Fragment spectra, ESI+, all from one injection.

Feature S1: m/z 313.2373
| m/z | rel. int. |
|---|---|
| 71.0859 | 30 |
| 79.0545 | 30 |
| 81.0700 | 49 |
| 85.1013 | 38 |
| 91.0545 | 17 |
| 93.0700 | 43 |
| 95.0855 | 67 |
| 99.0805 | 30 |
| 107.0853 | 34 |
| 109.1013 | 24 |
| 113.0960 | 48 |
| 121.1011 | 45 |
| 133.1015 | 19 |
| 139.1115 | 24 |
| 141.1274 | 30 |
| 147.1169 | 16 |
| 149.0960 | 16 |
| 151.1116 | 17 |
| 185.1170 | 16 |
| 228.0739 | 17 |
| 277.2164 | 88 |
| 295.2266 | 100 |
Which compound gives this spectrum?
Ion C18H33O4+, likely [M+H]+ of C18H32O4; structure open. Confidence 0.75. Eluted at 4.8 min.
Assigned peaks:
- 71.0859 C5H11+
- 79.0545 C6H7+
- 81.0700 C6H9+
- 85.1013 C6H13+
- 91.0545 C7H7+
- 93.0700 C7H9+
- 95.0855 C7H11+
- 99.0805 C6H11O+
- 107.0853 C8H11+
- 109.1013 C8H13+
- 113.0960 C7H13O+
- 121.1011 C9H13+ (loss of C9H20O4)
- 133.1015 C10H13+ (loss of C8H20O4)
- 139.1115 C9H15O+ (loss of C9H18O3)
- 141.1274 C9H17O+ (loss of C9H16O3)
- 147.1169 C11H15+ (loss of C7H18O4)
- 149.0960 C10H13O+ (loss of C8H20O3)
- 151.1116 C10H15O+ (loss of C8H18O3)
- 185.1170 C10H17O3+ (loss of C8H16O)
- 277.2164 C18H29O2+ (loss of 2 H2O)
- 295.2266 C18H31O3+ (loss of H2O)

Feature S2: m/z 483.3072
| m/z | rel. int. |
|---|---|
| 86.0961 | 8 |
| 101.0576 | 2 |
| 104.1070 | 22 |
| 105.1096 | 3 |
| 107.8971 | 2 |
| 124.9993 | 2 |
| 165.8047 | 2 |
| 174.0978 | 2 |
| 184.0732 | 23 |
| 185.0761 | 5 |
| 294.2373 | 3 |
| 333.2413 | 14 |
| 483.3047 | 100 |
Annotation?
Small ions: 104.1070 C5H14NO+, 86.0961 C5H12N+. Eluted at 4.8 min.

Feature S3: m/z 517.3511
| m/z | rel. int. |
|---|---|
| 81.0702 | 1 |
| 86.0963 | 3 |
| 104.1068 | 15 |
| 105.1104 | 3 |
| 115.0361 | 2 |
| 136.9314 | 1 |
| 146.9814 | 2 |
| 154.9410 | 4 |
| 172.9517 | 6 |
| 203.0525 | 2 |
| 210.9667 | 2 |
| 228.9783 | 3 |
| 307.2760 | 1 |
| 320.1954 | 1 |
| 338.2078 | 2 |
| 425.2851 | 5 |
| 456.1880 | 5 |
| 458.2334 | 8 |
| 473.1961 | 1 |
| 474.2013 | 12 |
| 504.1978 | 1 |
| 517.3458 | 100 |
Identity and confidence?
Small ions: 104.1068 C5H14NO+, 86.0963 C5H12N+, 81.0702 C6H9+. Eluted at 4.8 min.

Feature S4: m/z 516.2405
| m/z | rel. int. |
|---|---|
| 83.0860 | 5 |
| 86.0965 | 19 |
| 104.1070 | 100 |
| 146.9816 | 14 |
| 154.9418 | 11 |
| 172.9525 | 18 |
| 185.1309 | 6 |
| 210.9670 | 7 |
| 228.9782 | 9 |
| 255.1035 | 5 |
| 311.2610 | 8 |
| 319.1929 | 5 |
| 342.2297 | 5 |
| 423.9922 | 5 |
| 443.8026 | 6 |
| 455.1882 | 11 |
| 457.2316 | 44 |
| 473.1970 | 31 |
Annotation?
Small ions: 104.1070 C5H14NO+, 86.0965 C5H12N+. Eluted at 4.9 min.

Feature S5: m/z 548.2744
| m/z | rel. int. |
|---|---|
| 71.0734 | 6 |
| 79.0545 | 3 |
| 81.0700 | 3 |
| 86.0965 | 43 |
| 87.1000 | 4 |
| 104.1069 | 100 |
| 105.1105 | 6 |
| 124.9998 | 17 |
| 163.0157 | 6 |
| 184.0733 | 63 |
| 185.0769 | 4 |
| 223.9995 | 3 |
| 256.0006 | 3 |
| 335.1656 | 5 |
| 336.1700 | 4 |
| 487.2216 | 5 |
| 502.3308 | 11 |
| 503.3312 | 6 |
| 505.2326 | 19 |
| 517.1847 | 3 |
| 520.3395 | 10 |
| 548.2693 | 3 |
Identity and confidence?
A weak lead: LPE 22:6, C27H44NO7P, [M+Na]+. Confidence 0.55. Eluted at 4.9 min.
Assigned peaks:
- 86.0965 C5H12N+
- 104.1069 C5H14NO+
- 487.2216 C25H37NaO6P+ (loss of C2H7NO)
- 505.2326 C25H39NaO7P+ (loss of C2H5N)
- 548.2693 C27H44NNaO7P+ (precursor)

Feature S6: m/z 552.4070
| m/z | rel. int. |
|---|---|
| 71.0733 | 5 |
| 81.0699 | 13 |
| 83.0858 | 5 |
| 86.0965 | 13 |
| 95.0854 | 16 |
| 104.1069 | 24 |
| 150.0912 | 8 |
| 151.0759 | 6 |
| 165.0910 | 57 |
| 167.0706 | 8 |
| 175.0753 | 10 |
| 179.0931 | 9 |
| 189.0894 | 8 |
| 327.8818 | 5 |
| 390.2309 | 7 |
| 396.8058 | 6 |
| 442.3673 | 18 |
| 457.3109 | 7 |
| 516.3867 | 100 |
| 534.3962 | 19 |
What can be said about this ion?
Mass differences fit H2O to 534.3962, 2 H2O to 516.3867. Small ions: 167.0706 C9H11O3+, 151.0759 C9H11O2+, 150.0912 C9H12NO+, 104.1069 C5H14NO+, 95.0854 C7H11+, 86.0965 C5H12N+, 81.0699 C6H9+. Eluted at 4.9 min.

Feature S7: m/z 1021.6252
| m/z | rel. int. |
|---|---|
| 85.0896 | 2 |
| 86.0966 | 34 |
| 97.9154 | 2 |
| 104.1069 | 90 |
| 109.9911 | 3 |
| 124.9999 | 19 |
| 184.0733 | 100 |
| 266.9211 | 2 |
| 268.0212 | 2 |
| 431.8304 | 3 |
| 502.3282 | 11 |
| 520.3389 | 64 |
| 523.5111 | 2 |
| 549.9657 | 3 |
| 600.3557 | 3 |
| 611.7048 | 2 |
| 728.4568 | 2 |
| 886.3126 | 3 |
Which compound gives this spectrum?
Small ions: 104.1069 C5H14NO+, 86.0966 C5H12N+. Eluted at 4.9 min.

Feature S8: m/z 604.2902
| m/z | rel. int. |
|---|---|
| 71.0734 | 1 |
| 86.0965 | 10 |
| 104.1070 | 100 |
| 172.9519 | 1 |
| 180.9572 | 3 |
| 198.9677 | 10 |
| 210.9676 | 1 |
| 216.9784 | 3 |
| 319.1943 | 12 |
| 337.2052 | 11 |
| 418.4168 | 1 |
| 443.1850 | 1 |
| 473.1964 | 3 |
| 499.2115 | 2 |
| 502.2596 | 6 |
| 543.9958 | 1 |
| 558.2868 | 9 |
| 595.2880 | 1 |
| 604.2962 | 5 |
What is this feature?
Small ions: 104.1070 C5H14NO+, 86.0965 C5H12N+. Eluted at 4.9 min.

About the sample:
The study covers: Homo sapiens, Solanum lycopersicum
MS platform: Q Exactive
Method: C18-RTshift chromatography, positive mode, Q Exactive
Extract: 70/30 methanol/water, SPE
Group: mixture percent fecal 1_fecal 2_tomato_serum: 0_25_0_75
Material: mixture of extracts
Study: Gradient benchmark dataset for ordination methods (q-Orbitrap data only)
